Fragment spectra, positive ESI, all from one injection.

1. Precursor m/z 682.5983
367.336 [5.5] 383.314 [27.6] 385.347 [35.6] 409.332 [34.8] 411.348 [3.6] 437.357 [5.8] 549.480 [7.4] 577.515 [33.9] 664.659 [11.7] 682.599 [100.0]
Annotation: Ion formula probably C41H80NO6+. A better scan would help confirm this. Observed at 531 s.

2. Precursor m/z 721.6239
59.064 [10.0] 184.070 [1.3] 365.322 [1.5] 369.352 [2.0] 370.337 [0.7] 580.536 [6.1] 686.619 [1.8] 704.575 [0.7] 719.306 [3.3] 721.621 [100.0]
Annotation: The ion is C47H81N2O3+. Another ion of the same compound would help confirm this. Observed at 544 s.

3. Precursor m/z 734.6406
184.072 [5.3] 243.204 [1.3] 367.336 [1.6] [C27H43+] 369.352 [38.2] [C27H45+] 495.441 [1.3] 549.485 [1.8] 551.496 [5.6] 671.579 [4.9] [C47H75O2+ (C2H9NO lost)] 716.626 [7.0] 734.642 [100.0] [C49H84NO3+ precursor]
Annotation: Ion formula probably C49H84NO3+. Observed at 552 s.
Possible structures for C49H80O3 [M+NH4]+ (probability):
- CCCCCc1oc(C=CCCCCCCCCC(=O)OC2CCC3(C)C(=CCC4C3CCC3(C)C(C(C)CCCC(C)C)CCC43)C2)c(C)c1C 21%
- other 79%

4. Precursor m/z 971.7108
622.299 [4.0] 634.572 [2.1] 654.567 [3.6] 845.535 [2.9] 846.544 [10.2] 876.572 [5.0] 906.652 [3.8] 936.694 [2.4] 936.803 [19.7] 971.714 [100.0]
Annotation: Ion formula probably C63H96NaO6+. Another ion of the same compound would help confirm this. Observed at 581 s.

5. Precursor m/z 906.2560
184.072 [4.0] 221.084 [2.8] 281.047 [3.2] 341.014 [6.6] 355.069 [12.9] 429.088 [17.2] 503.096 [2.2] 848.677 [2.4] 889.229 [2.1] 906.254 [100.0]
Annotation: Likely siloxane background ion. Observed at 584 s.

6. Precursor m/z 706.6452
203.180 [14.2] [C15H23+] 229.196 [15.4] [C17H25+] 259.238 [20.9] 271.240 [16.7] 285.254 [15.1] 299.274 [14.2] [C22H35+] 339.303 [16.5] [C25H39+] 369.350 [13.8] [C27H45+] 409.382 [77.2] [C30H49+] 706.651 [100.0] [C48H84NO2+ precursor]
Annotation: Ion C48H84NO2+, likely [M+NH4]+ of C48H80O2; structure open. Observed at 592 s.
Possible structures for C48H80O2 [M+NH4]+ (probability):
- C=C(C)C1CCC2(C)CCC3(C)C(CCC4C5(C)CCC(OC(=O)CCCCCCCC=CCC=CCCCCC)C(C)(C)C5CCC43C)C12 30%
- CCCCCC=CCC=CCCCCCCCC(=O)OC1CCC2(C)C3=C(CCC2C1(C)C)C1(C)CCC(C(C)CCC=C(C)C)C1(C)CC3 12%
- CCCCCC=CCC=CCCCCCCCC(=O)OC1CCC23CC24CCC2(C)C(C(C)CCC=C(C)C)CCC2(C)C4CCC3C1(C)C 4%
- other 54%

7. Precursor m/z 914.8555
88.113 [38.7] 339.287 [1.2] 599.502 [2.1] 601.516 [17.9] [C39H69O4+] 603.532 [100.0] [C39H71O4+] 615.495 [7.2] 879.747 [1.2] 897.747 [20.8]
Annotation: Ion C59H112NO5+, likely [M+NH4]+ of C59H108O5; structure open. Observed at 596 s.

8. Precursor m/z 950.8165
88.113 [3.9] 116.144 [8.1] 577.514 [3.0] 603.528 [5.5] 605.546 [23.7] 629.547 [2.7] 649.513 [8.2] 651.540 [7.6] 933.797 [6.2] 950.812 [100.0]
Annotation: The ion is C61H108NO6+. A better scan would help confirm this. Observed at 631 s.

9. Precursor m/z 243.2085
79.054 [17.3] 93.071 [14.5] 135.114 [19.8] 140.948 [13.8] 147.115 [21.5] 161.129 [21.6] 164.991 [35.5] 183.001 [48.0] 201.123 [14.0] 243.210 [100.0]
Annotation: By mass alone: 79.054 C6H7+. No confident formula. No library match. Observed at 655 s.

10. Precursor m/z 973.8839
576.508 [1.1] 603.537 [4.3] [C39H71O4+] 604.534 [7.5] 673.611 [6.1] 674.613 [15.4] 675.620 [1.6] [C39H83N2O6+] 676.628 [3.6] 700.625 [1.3] [C45H82NO4+] 956.881 [1.6] 973.891 [100.0] [C61H117N2O6+ precursor]
Annotation: Ion formula probably C61H117N2O6+. Another ion of the same compound would help confirm this. Observed at 665 s.

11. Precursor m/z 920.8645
549.485 [2.8] [C35H65O4+] 563.502 [2.6] [C36H67O4+] 577.519 [7.5] [C37H69O4+] 605.548 [3.0] [C39H73O4+] 607.556 [4.6] 619.561 [11.6] 621.578 [11.9] [C40H77O4+] 647.593 [15.5] 649.599 [7.2] 920.861 [100.0] [C58H114NO6+ precursor]
Annotation: The ion is C58H114NO6+. Observed at 669 s.

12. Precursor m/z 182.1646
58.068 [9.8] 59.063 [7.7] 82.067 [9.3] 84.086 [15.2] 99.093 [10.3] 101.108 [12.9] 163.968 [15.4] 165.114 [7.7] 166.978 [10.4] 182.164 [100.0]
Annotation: Ion formula probably C10H20N3+. This spectrum alone may not be enough to confirm it. Observed at 670 s.

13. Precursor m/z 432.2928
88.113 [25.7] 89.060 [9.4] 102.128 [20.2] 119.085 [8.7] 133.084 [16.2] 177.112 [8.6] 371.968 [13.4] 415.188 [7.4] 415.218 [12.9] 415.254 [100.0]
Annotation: By mass alone: 119.085 C9H11+, 102.128 C6H16N+, 89.060 C4H9O2+. No confident formula. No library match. Observed at 686 s.

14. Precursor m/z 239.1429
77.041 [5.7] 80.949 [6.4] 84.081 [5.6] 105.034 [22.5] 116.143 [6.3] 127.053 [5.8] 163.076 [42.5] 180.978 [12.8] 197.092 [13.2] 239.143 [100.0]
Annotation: By mass alone: 116.143 C7H18N+. No confident formula. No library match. Observed at 733 s.

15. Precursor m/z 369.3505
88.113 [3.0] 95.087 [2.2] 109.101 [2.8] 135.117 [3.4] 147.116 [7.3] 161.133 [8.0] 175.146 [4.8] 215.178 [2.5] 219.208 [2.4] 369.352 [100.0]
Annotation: By mass alone: 161.133 C12H17+, 135.117 C10H15+, 109.101 C8H13+. No confident formula. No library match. Observed at 745 s.

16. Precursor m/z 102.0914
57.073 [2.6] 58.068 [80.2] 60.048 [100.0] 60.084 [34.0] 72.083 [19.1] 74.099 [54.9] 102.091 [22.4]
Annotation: Ion formula probably C5H12NO+. Observed at 757 s.

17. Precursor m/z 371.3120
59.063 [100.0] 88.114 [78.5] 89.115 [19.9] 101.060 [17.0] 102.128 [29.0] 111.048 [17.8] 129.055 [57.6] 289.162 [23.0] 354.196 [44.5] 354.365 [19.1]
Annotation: By mass alone: 102.128 C6H16N+, 101.060 C5H9O2+. No confident formula. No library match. Observed at 766 s.

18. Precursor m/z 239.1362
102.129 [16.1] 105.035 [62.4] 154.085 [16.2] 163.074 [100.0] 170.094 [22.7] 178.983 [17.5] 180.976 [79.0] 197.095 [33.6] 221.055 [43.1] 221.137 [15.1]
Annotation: No confident formula. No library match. Observed at 822 s.

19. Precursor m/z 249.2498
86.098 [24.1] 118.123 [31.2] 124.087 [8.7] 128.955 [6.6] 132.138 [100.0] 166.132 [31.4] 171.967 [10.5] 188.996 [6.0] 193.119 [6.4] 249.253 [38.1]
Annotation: No confident formula. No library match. Observed at 822 s.

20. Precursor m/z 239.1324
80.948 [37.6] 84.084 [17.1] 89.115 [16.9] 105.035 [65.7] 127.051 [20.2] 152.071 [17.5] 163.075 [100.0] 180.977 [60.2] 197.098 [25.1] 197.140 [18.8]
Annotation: No confident formula. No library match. Observed at 845 s.

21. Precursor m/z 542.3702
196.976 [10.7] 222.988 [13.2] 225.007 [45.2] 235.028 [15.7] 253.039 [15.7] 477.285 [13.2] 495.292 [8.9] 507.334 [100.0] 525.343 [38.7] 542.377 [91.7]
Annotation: Mass differences fit NH3 to 525.343, H2O + NH3 to 507.334. No confident formula. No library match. Observed at 846 s.

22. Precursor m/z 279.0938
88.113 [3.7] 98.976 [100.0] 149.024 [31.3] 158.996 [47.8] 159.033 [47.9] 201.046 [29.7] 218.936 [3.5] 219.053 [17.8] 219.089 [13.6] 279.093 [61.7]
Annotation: The ion is C18H16OP+. Much of the strong signal is not assigned to this ion. Observed at 849 s.

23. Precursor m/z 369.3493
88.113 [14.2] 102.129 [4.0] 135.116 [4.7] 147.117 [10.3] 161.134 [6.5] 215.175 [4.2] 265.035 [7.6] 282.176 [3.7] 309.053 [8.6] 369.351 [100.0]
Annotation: Ion formula probably C27H45+. This spectrum alone may not be enough to confirm it. Observed at 947 s.

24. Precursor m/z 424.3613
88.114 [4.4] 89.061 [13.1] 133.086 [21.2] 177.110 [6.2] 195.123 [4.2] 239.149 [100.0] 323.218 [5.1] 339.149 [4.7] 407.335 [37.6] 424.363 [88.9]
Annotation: Mass differences fit NH3 to 407.335. By mass alone: 133.086 C6H13O3+. Commonly read as 133.086 (polyethylene glycol unit), though other structures fit. No confident formula. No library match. Observed at 964 s.

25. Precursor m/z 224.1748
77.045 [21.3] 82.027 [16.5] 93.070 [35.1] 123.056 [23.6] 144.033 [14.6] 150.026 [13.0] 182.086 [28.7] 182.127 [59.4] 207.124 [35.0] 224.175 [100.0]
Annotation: By mass alone: 93.070 C7H9+. No confident formula. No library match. Observed at 1099 s.

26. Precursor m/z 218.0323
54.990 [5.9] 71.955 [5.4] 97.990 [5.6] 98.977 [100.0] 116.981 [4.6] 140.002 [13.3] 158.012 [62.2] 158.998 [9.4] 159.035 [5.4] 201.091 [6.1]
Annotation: Reads as calcium adduct ion (CaC6H12NO5+). Observed at 1102 s.

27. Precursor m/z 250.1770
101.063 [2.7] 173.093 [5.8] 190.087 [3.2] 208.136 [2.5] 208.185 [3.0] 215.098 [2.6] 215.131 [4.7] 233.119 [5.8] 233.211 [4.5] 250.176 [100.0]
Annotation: Ion formula probably C13H25NNaO2+. Another ion of the same compound would help confirm this. Observed at 1111 s.

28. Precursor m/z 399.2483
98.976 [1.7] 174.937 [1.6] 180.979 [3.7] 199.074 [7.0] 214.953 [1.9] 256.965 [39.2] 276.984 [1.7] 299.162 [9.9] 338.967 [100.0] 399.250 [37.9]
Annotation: Ion formula probably C18H40O7P+. Much of the strong signal is not assigned to this ion. Observed at 1124 s.

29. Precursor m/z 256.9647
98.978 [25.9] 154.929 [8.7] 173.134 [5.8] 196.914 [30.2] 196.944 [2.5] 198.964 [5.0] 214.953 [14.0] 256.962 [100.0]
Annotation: Likely inorganic or metal-containing ion. Observed at 1198 s.

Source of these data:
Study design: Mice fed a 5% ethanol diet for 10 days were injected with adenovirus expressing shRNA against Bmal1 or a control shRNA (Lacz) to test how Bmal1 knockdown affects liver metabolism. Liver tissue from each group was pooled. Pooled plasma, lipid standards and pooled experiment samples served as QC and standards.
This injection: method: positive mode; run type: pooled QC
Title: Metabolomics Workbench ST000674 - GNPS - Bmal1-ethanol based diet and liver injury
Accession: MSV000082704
